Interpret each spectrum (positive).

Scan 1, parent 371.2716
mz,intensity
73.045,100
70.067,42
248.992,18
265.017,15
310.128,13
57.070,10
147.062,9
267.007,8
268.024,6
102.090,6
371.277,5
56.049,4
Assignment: Best ion formula, uncertain: C19H40NaO5+. This ion alone may not settle the call. Much of the strong signal is not assigned to this ion. Retention time: 2.5 min.

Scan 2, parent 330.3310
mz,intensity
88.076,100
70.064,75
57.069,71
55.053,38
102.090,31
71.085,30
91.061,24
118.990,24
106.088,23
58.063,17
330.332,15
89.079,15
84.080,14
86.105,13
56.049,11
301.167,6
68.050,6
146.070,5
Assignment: Fragments: 88.076 C4H10NO+, 70.064 C4H8N+, 57.069 C4H9+, 55.053 C4H7+. [M+H]+ of C20H43NO2; a weak lead is 2-[hexadecyl(2-hydroxyethyl)amino]ethanol, CCCCCCCCCCCCCCCCN(CCO)CCO or something close to it. Confidence 0.52. Retention time: 2.5 min.
Structure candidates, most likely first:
2-[hexadecyl(2-hydroxyethyl)amino]ethanol, CCCCCCCCCCCCCCCCN(CCO)CCO as [M+H]+ (52%)
eicosanoate, CCCCCCCCCCCCCCCCCCCC(=O)O as [M+NH4]+ (4%)
other (44%)

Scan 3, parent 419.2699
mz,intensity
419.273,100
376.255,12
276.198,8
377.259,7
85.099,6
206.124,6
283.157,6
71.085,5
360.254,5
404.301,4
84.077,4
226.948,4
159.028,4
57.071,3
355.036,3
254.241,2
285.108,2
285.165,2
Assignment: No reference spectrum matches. No formula scored well. Mass differences fit C2H2O to 377.259. Fragments with one fitting formula: 71.085 C5H11+, 57.071 C4H9+. Retention time: 2.6 min.

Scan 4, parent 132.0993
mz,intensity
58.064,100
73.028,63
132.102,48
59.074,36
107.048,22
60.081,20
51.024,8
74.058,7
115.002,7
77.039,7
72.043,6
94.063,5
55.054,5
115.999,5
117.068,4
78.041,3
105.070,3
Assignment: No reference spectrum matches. No formula scored well. Fragments with one fitting formula: 74.058 C3H8NO+, 72.043 C3H6NO+, 60.081 C3H10N+, 58.064 C3H8N+. Retention time: 2.6 min.

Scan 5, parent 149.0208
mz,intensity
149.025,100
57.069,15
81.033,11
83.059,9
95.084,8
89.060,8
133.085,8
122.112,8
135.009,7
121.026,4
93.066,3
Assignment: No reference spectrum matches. No formula scored well. Mass differences fit CO to 121.026. Retention time: 2.8 min.

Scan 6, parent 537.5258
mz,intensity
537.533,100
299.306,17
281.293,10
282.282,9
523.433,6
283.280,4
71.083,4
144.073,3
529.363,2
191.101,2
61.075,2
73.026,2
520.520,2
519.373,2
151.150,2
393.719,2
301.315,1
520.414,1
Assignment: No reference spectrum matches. No formula scored well. Fragments with one fitting formula: 61.075 C2H9N2+. Retention time: 2.8 min.

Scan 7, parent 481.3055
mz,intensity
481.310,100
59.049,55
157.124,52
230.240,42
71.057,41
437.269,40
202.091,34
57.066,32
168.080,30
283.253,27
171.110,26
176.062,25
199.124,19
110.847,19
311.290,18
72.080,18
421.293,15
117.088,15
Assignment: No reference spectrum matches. No formula scored well. Fragments with one fitting formula: 72.080 C4H10N+, 59.049 C3H7O+. Retention time: 2.9 min.

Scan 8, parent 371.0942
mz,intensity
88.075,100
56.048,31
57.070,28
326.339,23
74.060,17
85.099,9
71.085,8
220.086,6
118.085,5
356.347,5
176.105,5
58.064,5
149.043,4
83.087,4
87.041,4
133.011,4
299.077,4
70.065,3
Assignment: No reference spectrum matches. No formula scored well. Fragments with one fitting formula: 118.085 C5H12NO2+, 88.075 C4H10NO+, 74.060 C3H8NO+, 71.085 C5H11+, 57.070 C4H9+, 56.048 C3H6N+. Retention time: 3.0 min.

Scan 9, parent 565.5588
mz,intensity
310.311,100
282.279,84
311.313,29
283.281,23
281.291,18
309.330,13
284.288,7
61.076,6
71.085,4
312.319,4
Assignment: Ion C36H73N2O2+, likely [M+H]+ of C36H72N2O2; structure open. A better scan would help confirm this. Confidence 0.89. Retention time: 3.2 min.
Structure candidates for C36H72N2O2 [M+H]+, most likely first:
N-[2-(hexadecanoylamino)ethyl]octadecanamide, CCCCCCCCCCCCCCCCCC(=O)NCCNC(=O)CCCCCCCCCCCCCCC (42%)
other (58%)

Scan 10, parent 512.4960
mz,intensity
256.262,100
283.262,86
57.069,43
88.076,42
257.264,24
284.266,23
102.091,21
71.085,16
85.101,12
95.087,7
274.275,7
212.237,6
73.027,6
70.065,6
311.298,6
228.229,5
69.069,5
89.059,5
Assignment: Best ion formula, uncertain: C32H66NO3+. A better scan would help confirm this. Confidence 0.54. Retention time: 3.2 min.

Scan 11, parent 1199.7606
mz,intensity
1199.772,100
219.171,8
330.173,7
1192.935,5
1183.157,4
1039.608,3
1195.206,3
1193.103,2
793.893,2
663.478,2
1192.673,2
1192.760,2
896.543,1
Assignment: Best ion formula, uncertain: C73H108NaO12+. A better scan would help confirm this. Retention time: 3.4 min.

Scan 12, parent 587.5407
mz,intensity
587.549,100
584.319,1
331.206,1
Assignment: Ion formula C36H72N2NaO2+; adduct and structure open. This ion alone may not settle the call. Retention time: 3.4 min.

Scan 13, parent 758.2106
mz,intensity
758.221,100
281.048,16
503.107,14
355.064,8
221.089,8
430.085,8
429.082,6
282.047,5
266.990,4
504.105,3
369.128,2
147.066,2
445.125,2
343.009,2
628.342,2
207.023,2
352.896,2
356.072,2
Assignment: Likely siloxane background ion. A better scan would help confirm this. Confidence 0.90. Retention time: 3.6 min.

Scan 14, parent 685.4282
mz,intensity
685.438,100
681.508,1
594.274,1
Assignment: Best ion formula, uncertain: C42H63NaO4P+. This ion alone may not settle the call. Retention time: 3.8 min.

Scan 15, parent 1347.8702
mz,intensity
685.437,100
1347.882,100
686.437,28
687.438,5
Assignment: Ion formula C84H126NaO8P2+; adduct and structure open. This ion alone may not settle the call. Much of the strong signal is not assigned to this ion. Retention time: 3.8 min.

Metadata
Organism or sample type: Antarctic bacteria
Acquired on: Agilent QTOF
Study: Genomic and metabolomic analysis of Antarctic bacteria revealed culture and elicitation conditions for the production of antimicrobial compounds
Keywords: Metabolome, Antarctic, Bacteria
Accession: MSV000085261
